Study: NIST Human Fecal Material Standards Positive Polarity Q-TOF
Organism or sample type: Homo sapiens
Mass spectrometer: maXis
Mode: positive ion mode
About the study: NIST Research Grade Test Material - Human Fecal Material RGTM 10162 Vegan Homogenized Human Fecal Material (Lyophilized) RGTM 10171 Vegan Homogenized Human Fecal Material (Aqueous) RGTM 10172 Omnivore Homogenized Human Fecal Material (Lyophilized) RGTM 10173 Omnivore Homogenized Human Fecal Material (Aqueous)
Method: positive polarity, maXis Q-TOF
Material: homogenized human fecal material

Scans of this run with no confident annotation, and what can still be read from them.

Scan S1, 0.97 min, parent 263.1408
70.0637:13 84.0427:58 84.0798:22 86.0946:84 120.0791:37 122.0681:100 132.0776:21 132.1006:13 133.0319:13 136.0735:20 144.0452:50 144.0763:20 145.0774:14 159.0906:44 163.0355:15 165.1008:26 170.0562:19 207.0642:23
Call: Fragments with one fitting formula: 86.0946 C5H12N+, 84.0798 C5H10N+, 70.0637 C4H8N+. Often a marker: 86.0946 (leucine or isoleucine immonium), 84.0798 (lysine or pipecolate immonium); isomers are possible. Tentative formulas, best first: C11H23N2O3S+ (score 0.42, explains 81%). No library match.

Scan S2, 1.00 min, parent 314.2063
70.0639:55[C4H8N+] 84.0790:41[C5H10N+] 86.0953:34[C5H12N+] 110.0693:100[C5H8N3+] 116.0677:55 136.0733:60[C8H10NO+] 156.0750:47[C6H10N3O2+] 162.0768:40[C9H10N2O+•] 171.1464:29[C9H19N2O+] 173.0677:29 173.1266:41[C8H17N2O2+] 205.0601:27 211.0708:47 219.0767:49 239.1013:29 265.0808:82 268.1990:38[C14H26N3O2+ (CH2O2 lost)] 314.2087:39
Call: C15H28N3O4+; most likely C15H27N3O4 as [M+H]+. No structure assigned. This scan alone may not settle the call. Confidence 0.75.

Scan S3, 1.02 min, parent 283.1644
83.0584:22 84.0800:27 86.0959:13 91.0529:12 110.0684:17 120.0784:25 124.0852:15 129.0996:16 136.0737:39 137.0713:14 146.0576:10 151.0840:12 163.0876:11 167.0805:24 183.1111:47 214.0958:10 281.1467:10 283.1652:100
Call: Tentative formulas, best first: C14H23N2O4+ (score 0.84, explains 74%). If right, neutral C14H22N2O4, [M+H]+. Under C14H23N2O4+: fragment formulas: 183.1111 C9H15N2O2+, 167.0805 C8H11N2O2+, 151.0840 C8H11N2O+, 146.0576 C9H8NO+, 136.0737 C8H10NO+, 129.0996 C6H13N2O+, 91.0529 C7H7+, 86.0959 C5H12N+, 84.0800 C5H10N+, 83.0584 C4H7N2+. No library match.

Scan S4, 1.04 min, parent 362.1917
84.0433:26[C4H6NO+] 86.0948:90[C5H12N+] 102.0533:33[C4H8NO2+] 112.0742:20[C6H10NO+] 120.0786:53 129.0996:22[C6H13N2O+] 132.1014:28[C6H14NO2+] 136.0743:22[C8H10NO+] 140.0685:100[C7H10NO2+] 144.0779:17[C10H10N+] 158.0814:30[C10H10N2+•] 185.0909:33[C8H13N2O3+] 187.1052:28[C8H15N2O3+] 197.1268:24[C10H17N2O2+] 203.1017:90[C8H15N2O4+] 243.1340:27[C14H17N3O+•] 314.1893:30 360.1952:34
Call: C15H28N3O7+; most likely C15H27N3O7 as [M+H]+. No structure assigned. Confidence 0.73.

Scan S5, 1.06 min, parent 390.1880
84.0423:91[C4H6NO+] 84.0788:31[C5H10N+] 86.0943:89[C5H12N+] 102.0523:100 120.0787:27 129.0642:64[C5H9N2O2+] 129.1011:37[C6H13N2O+] 132.0994:84[C6H14NO2+] 144.0781:26[C10H10N+] 159.0748:33[C6H11N2O3+] 167.0799:72[C8H11N2O2+] 173.0907:32[C7H13N2O3+] 195.0743:53[C9H11N2O3+] 197.1276:82[C10H17N2O2+] 212.1021:31 213.0851:49[C9H13N2O4+] 231.0964:81[C9H15N2O5+] 243.1323:60[C11H19N2O4+]
Call: The ion is C16H28N3O8+. Confidence 1.00.

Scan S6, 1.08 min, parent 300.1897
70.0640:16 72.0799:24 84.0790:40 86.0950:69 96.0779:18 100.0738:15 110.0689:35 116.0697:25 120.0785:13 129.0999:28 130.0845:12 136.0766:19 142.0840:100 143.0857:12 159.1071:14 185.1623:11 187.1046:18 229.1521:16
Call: Fragments with one fitting formula: 116.0697 C5H10NO2+, 86.0950 C5H12N+, 84.0790 C5H10N+, 72.0799 C4H10N+, 70.0640 C4H8N+. Often a marker: 86.0950 (leucine or isoleucine immonium), 84.0790 (lysine or pipecolate immonium), 70.0640 (proline immonium); isomers are possible. No confident formula. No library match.

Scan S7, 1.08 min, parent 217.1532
70.0641:16[C4H8N+] 84.0777:11 86.0945:25[C5H12N+] 91.0526:8[C7H7+] 99.0770:12 103.0551:9 110.0695:10 120.0794:24 121.0610:9 124.1093:33 130.0634:15 134.0600:7 134.0939:7[C9H12N+ (CH9NO3 lost)] 142.0613:7 154.1208:100[C9H16NO+ (CH5NO2 lost)] 155.1213:9 158.0844:11 200.1268:16[C10H18NO3+ (NH3 lost)]
Call: Tentative composition C10H21N2O3+. Confidence 0.80.

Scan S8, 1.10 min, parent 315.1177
70.0636:23[C4H8N+] 72.0791:23[C4H10N+] 84.0793:21[C5H10N+] 86.0957:23[C5H12N+] 110.0688:64 116.0683:31[C5H10NO2+] 136.0734:23[C8H10NO+] 161.0691:21[C9H9N2O+] 165.0647:22[C8H9N2O2+] 173.0688:22[C10H9N2O+] 175.0848:30[C10H11N2O+] 191.0792:29[C10H11N2O2+] 193.0955:20[C10H13N2O2+] 205.0583:22[C10H9N2O3+] 211.0702:37[C9H11N2O4+] 219.0751:45[C11H11N2O3+ (C2H8O4 lost)] 239.1013:26[C11H15N2O4+ (C2H4O3 lost)] 265.0811:100
Call: C13H19N2O7+; most likely C13H18N2O7 as [M+H]+. No structure assigned. Confidence 0.93.

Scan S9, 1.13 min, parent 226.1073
70.0640:46[C4H8N+] 84.0796:11[C5H10N+] 86.0950:51[C5H12N+] 116.0688:100[C5H10NO2+] 120.0790:13 123.0418:28[C7H7O2+] 126.0527:59[C6H8NO2+] 127.0370:10[C6H7O3+ (C5H9NO lost)] 134.0928:11 136.0736:16[C8H10NO+ (C3H6O3 lost)] 140.0781:10 141.0994:14 161.0575:26[C10H9O2+ (CH7NO2 lost)] 161.1059:27 164.0679:12[C9H10NO2+ (C2H6O2 lost)] 178.9996:11 208.1054:18 226.1082:21
Call: Tentative composition C11H16NO4+. Confidence 0.70.

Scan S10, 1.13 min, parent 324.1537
84.0795:28[C5H10N+] 86.0943:12[C5H12N+] 109.0629:7[C7H9O+] 110.0702:21[C5H8N3+] 120.0787:100 121.0810:9 125.0679:7 129.0995:15[C6H13N2O+] 130.0847:9[C6H12NO2+] 131.0802:11[C5H11N2O2+] 136.0744:12[C8H10NO+] 144.0798:10[C10H10N+] 166.0849:15[C9H12NO2+] 175.1154:7 180.1116:8[C9H14N3O+] 207.1113:25[C11H15N2O2+] 213.1194:7[C10H17N2O3+] 225.1196:19[C11H17N2O3+ (C4H5NO2 lost)]
Call: C15H22N3O5+; most likely C15H21N3O5 as [M+H]+. No structure assigned. This scan alone may not settle the call. Confidence 0.90.
Chance of each structure for C15H21N3O5 [M+H]+: 6% Ser-Phe-Ala, CC(NC(=O)C(Cc1ccccc1)NC(=O)C(N)CO)C(=O)O; 5% Ser-Ala-Phe, CC(NC(=O)C(N)CO)C(=O)NC(Cc1ccccc1)C(=O)O; 89% something else

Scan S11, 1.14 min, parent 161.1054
89.0370:3 91.0521:7[C7H7+ (C3H6N2 lost)] 103.0523:4[C8H7+ (C2H6N2 lost)] 115.0523:21[C9H7+ (CH6N2 lost)] 116.0493:8[C8H6N+ (C2H7N lost)] 117.0659:21 118.0603:2 127.0521:4 128.0480:5 142.0630:5 143.0708:41[C10H9N+•] 144.0423:12 144.0787:100[C10H10N+ (NH3 lost)] 145.0819:10 155.0585:9
Call: [M+H]+ of C10H12N2, probably Tryptamine, NCCc1c[nH]c2ccccc12. Likely class: Indoles and derivatives. Confidence 0.82.
Chance of each structure for C10H12N2 [M+H]+: 82% Tryptamine, NCCc1c[nH]c2ccccc12; 18% something else

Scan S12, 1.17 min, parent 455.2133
84.0805:6[C5H10N+] 86.0942:7[C5H12N+] 110.0683:9 116.0690:26[C5H10NO2+] 120.0783:15 129.1013:8[C6H13N2O+] 130.0829:5 136.0748:12[C8H10NO+] 166.0836:6[C9H12NO2+] 187.1026:6 195.0749:65[C9H11N2O3+] 196.0771:9 223.0699:100[C10H11N2O4+] 224.0734:13 229.1531:13[C11H21N2O3+] 231.1649:6 294.1418:9[C14H20N3O4+] 322.1400:7
Call: Tentative composition C20H31N4O8+. This spectrum alone may not be enough to confirm it. Confidence 0.64.

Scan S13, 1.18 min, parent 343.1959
70.0646:24[C4H8N+] 72.0795:20[C4H10N+] 84.0785:59 86.0953:39[C5H12N+] 110.0696:51[C5H8N3+] 116.0692:19[C5H10NO2+] 125.0684:22[C6H9N2O+] 129.1001:61[C6H13N2O+] 130.0853:27[C6H12NO2+] 136.0734:100[C8H10NO+] 144.0784:24[C10H10N+] 146.0579:22[C9H8NO+] 156.0775:25 183.1116:54[C9H15N2O2+] 200.1387:26 201.1208:28[C9H17N2O3+] 229.1529:43[C11H21N2O3+] 239.1371:21[C12H19N2O3+]
Call: Tentative composition C15H27N4O5+. This spectrum alone may not be enough to confirm it. Confidence 0.65.

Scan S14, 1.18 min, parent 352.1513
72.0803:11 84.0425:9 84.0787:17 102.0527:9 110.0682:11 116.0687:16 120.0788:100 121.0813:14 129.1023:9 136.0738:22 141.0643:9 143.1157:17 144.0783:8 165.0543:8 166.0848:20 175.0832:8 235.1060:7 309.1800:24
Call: Fragments with one fitting formula: 116.0687 C5H10NO2+, 102.0527 C4H8NO2+, 84.0787 C5H10N+, 72.0803 C4H10N+. Often a marker: 84.0787 (lysine or pipecolate immonium); isomers are possible. No confident formula. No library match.

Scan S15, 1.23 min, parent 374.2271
84.0424:15[C4H6NO+] 84.0797:31[C5H10N+] 86.0947:100[C5H12N+] 102.0539:29[C4H8NO2+] 110.0688:20[C5H8N3+] 116.0690:18[C5H10NO2+] 129.0999:44[C6H13N2O+] 130.0479:19[C5H8NO3+] 130.0842:19[C6H12NO2+] 132.0989:13 136.0744:12[C8H10NO+] 144.0774:15 148.0577:16[C5H10NO4+] 159.0779:17[C11H11O+] 181.0585:19[C8H9N2O3+] 187.1060:18[C8H15N2O3+] 199.1786:32[C11H23N2O+] 372.1934:17
Call: C17H32N3O6+; most likely C17H31N3O6 as [M+H]+. No structure assigned. This scan alone may not settle the call. Confidence 0.70.
Chance of each structure for C17H31N3O6 [M+H]+: 19% Leu-Leu-Glu, CC(C)CC(N)C(=O)NC(CC(C)C)C(=O)NC(CCC(=O)O)C(=O)O; 9% Ile-Ile-Glu, CCC(C)C(N)C(=O)NC(C(=O)NC(CCC(=O)O)C(=O)O)C(C)CC; 6% Leu-Glu-Ile, CCC(C)C(NC(=O)C(CCC(=O)O)NC(=O)C(N)CC(C)C)C(=O)O; 6% Leu-Ile-Glu, CCC(C)C(NC(=O)C(N)CC(C)C)C(=O)NC(CCC(=O)O)C(=O)O; 5% Ile-Leu-Glu, CCC(C)C(N)C(=O)NC(CC(C)C)C(=O)NC(CCC(=O)O)C(=O)O; 55% something else

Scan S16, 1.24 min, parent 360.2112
70.0644:18[C4H8N+] 84.0426:17[C4H6NO+] 84.0796:21[C5H10N+] 86.0948:100[C5H12N+] 102.0531:17[C4H8NO2+] 110.0697:15[C5H8N3+] 116.0685:17[C5H10NO2+] 129.1006:22[C6H13N2O+] 132.1017:17 136.0731:11[C8H10NO+] 140.0689:26[C7H10NO2+] 158.0780:10 181.0944:16[C9H13N2O2+] 199.1806:18 203.1024:23 247.1266:11[C10H19N2O5+] 295.1777:12 313.1878:27
Call: C16H30N3O6+; most likely C16H29N3O6 as [M+H]+. No structure assigned. Confidence 0.73.

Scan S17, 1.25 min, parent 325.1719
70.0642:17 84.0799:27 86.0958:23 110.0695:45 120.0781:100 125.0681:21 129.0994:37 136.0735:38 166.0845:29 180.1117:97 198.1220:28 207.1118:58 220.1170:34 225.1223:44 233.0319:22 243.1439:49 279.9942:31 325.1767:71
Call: Fragments with one fitting formula: 86.0958 C5H12N+, 84.0799 C5H10N+, 70.0642 C4H8N+. Often a marker: 86.0958 (leucine or isoleucine immonium), 84.0799 (lysine or pipecolate immonium), 70.0642 (proline immonium); isomers are possible. No confident formula. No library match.

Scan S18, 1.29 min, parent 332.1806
84.0429:28[C4H6NO+] 84.0796:39[C5H10N+] 86.0954:100[C5H12N+] 102.0525:48[C4H8NO2+] 110.0688:36[C5H8N3+] 116.0682:28[C5H10NO2+] 122.0692:49[C6H8N3+] 129.1008:41[C6H13N2O+] 130.0842:61[C6H12NO2+] 132.1004:35[C6H14NO2+] 142.0840:30[C7H12NO2+] 149.0588:35[C9H9O2+] 173.0905:45[C7H13N2O3+] 187.1049:33[C8H15N2O3+] 187.1419:37[C9H19N2O2+] 192.1112:27[C12H16O2+•] 229.1522:56[C11H21N2O3+] 285.1814:40
Call: Tentative composition C14H26N3O6+. Confidence 0.63.
Chance of each structure for C14H25N3O6 [M+H]+: 6% Glu-Ala-Leu, CC(C)CC(NC(=O)C(C)NC(=O)C(N)CCC(=O)O)C(=O)O; 5% Ala-Glu-Ile, CCC(C)C(NC(=O)C(CCC(=O)O)NC(=O)C(C)N)C(=O)O; 4% Ile-Glu-Ala, CCC(C)C(N)C(=O)NC(CCC(=O)O)C(=O)NC(C)C(=O)O; 85% something else

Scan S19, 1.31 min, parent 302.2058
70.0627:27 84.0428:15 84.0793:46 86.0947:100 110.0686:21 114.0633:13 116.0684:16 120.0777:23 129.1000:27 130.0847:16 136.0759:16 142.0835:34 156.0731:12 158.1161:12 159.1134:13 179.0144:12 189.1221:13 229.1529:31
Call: Fragments with one fitting formula: 116.0684 C5H10NO2+, 86.0947 C5H12N+, 84.0793 C5H10N+. Often a marker: 86.0947 (leucine or isoleucine immonium), 84.0793 (lysine or pipecolate immonium); isomers are possible. Tentative formulas, best first: C14H28N3O4+ (score 0.14, explains 69%). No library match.

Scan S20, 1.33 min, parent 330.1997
70.0641:39[C4H8N+] 84.0427:33[C4H6NO+] 84.0797:65[C5H10N+] 86.0946:100[C5H12N+] 102.0532:58[C4H8NO2+] 110.0691:49[C5H8N3+] 116.0687:36[C5H10NO2+] 129.0999:42[C6H13N2O+] 149.0582:35[C9H9O2+] 173.0903:52[C7H13N2O3+] 180.1102:33[C9H14N3O+] 181.1146:34 187.1427:69[C9H19N2O2+] 211.0701:47 229.1530:68[C11H21N2O3+] 233.0898:34 279.0959:44 285.1807:48
Call: C15H28N3O5+; most likely C15H27N3O5 as [M+H]+. No structure assigned. This scan alone may not settle the call. Confidence 0.88.

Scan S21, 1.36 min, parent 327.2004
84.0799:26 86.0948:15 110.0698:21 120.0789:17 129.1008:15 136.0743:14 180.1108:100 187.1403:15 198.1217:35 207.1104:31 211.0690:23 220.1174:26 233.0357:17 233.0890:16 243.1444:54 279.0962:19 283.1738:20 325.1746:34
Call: Fragments with one fitting formula: 86.0948 C5H12N+, 84.0799 C5H10N+. Often a marker: 86.0948 (leucine or isoleucine immonium), 84.0799 (lysine or pipecolate immonium); isomers are possible. No confident formula. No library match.

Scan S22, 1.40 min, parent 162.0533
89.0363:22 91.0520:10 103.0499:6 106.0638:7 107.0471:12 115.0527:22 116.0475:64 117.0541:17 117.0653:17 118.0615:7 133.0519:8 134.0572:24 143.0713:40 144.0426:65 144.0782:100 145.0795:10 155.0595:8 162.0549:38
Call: The ion is C9H8NO2+. This scan alone may not settle the call.

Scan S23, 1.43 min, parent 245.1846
69.0682:6[C5H9+] 70.0645:7[C4H8N+] 84.0793:26[C5H10N+] 86.0948:100[C5H12N+] 87.0977:7 129.0676:15[C10H9+] 130.0626:16[C9H8N+] 132.0802:8[C9H10N+] 142.0634:6 144.0791:6 146.0582:9 156.0788:59 157.0823:8 158.0583:6 170.0583:10 174.0910:10 175.1163:10 214.0847:9
Call: C12H25N2O3+; most likely C12H24N2O3 as [M+H]+. No structure assigned. Likely class: Carboxylic acids and derivatives. Confidence 0.79.

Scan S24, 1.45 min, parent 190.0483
84.0790:14 89.0355:11 91.0520:8[C7H7+ (C3HNO3 lost)] 110.0681:8 115.0517:23[C9H7+ (CHNO3 lost)] 116.0474:50[C8H6N+ (C2H2O3 lost)] 118.0628:20[C8H8N+ (C2O3 lost)] 119.0672:7 128.0497:7 130.0630:7 142.0644:14 143.0707:19 144.0427:57[C9H6NO+ (CH2O2 lost)] 144.0786:18 146.0597:10 162.0534:100[C9H8NO2+ (CO lost)] 170.0585:19 188.1049:7
Call: Tentative composition C10H8NO3+. This scan alone may not settle the call. Confidence 0.83.

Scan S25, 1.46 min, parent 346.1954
72.0796:38[C4H10N+] 84.0428:24[C4H6NO+] 84.0793:36[C5H10N+] 86.0948:100[C5H12N+] 102.0528:25[C4H8NO2+] 110.0692:24[C5H8N3+] 116.0677:29 120.0788:25 129.1003:51[C6H13N2O+] 130.0836:19[C6H12NO2+] 136.0734:28[C8H10NO+] 147.1098:19 167.0820:21 183.1111:54[C9H15N2O2+] 188.0686:19[C11H10NO2+] 201.1217:57[C9H17N2O3+] 229.1176:34[C13H15N3O+•] 229.1510:18[C11H21N2O3+]
Call: C15H28N3O6+; most likely C15H27N3O6 as [M+H]+. No structure assigned. This scan alone may not settle the call. Confidence 0.81.
Chance of each structure for C15H27N3O6 [M+H]+: 30% Glu-Val-Val, CC(C)C(NC(=O)C(NC(=O)C(N)CCC(=O)O)C(C)C)C(=O)O; 70% something else
